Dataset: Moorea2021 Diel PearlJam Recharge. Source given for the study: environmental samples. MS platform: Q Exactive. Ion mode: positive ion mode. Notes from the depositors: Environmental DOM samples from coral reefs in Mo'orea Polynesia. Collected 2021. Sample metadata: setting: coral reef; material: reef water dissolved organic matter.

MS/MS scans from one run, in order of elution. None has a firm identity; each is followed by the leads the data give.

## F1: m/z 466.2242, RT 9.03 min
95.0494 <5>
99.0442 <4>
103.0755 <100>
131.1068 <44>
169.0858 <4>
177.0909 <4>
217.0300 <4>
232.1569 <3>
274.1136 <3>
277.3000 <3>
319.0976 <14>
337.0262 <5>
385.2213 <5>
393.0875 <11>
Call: Fragments with one fitting formula: 131.1068 C7H15O2+, 103.0755 C5H11O2+, 95.0494 C6H7O+.

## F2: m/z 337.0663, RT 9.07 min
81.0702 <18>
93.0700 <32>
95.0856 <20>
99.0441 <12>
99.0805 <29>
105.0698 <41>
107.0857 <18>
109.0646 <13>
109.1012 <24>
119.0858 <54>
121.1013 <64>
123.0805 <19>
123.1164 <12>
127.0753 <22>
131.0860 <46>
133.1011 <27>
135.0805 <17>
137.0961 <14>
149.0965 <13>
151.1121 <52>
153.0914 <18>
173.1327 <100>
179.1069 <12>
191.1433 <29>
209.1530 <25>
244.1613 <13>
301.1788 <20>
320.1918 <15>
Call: Fragments with one fitting formula: 137.0961 C9H13O+, 135.0805 C9H11O+, 133.1011 C10H13+, 131.0860 C10H11+, 127.0753 C7H11O2+, 123.0805 C8H11O+, 121.1013 C9H13+, 119.0858 C9H11+, 109.1012 C8H13+, 109.0646 C7H9O+, 107.0857 C8H11+, 105.0698 C8H9+, 99.0805 C6H11O+, 99.0441 C5H7O2+, 95.0856 C7H11+, 93.0700 C7H9+, 81.0702 C6H9+. Tentative formulas, best first: C16H18O4PS+, score 0.45.

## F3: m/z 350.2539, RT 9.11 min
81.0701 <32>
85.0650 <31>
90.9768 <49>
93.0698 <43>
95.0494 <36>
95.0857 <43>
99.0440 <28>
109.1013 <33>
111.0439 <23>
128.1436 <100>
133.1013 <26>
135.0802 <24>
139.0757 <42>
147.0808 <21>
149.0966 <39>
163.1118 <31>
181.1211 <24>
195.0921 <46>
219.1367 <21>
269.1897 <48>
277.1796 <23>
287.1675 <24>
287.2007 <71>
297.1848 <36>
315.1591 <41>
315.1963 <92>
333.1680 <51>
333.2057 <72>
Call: Best ion formula, uncertain: C17H36NO6+. This scan alone may not settle the call.

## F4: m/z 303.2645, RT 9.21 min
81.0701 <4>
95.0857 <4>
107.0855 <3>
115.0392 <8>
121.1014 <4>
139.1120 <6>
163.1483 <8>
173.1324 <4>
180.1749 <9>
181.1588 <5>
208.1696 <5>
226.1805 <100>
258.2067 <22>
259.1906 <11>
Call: [M+NH4]+ of C16H31NO3; a weak lead is Gly-C14:0, CCCCCCCCCCCCCC(=O)NCC(=O)O or something close to it.
Possible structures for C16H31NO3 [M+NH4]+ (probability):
  Gly-C14:0, CCCCCCCCCCCCCC(=O)NCC(=O)O (0.09)
  CC(C)NC(=O)CCCCCCCCCCCC(=O)O (in silico) (0.03)
  other (0.88)
Annotated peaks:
  m/z 115.0392 C5H7O3+
  m/z 139.1120 C9H15O+
  m/z 163.1483 C12H19+
  m/z 208.1696 C13H22NO+ (C3H13NO2 lost)
  m/z 226.1805 C13H24NO2+ (C3H11NO lost)
  m/z 258.2067 C14H28NO3+ (C2H7N lost)

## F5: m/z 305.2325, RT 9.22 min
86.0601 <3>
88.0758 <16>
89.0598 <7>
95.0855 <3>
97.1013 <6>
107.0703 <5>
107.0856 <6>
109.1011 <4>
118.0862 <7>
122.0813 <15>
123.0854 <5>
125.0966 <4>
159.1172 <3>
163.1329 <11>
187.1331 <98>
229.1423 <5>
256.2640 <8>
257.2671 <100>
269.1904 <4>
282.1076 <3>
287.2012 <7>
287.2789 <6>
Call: Fragments with one fitting formula: 163.1329 C8H19O3+, 107.0703 C4H11O3+, 97.1013 C7H13+, 89.0598 C4H9O2+, 88.0758 C4H10NO+.

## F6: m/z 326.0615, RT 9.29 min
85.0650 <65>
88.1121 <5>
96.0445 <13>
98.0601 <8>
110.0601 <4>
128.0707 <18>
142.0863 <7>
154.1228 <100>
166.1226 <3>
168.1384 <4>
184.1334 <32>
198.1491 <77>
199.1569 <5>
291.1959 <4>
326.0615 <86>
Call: Fragments with one fitting formula: 128.0707 C6H10NO2+, 98.0601 C5H8NO+, 96.0445 C5H6NO+, 85.0650 C5H9O+.

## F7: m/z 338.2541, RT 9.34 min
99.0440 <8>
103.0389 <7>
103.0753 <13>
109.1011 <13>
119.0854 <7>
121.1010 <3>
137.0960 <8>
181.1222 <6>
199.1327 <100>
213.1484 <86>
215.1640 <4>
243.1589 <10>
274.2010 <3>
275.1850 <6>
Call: C16H36NO6+; most likely C16H32O6 as [M+NH4]+. No structure assigned. Much of the strong signal is not assigned to this ion.

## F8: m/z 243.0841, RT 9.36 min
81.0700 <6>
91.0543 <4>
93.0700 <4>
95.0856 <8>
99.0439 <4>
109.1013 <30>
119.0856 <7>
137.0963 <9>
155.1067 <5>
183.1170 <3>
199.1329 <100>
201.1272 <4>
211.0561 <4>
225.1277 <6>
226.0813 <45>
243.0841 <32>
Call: The ion is C15H15OS+. This scan alone may not settle the call.
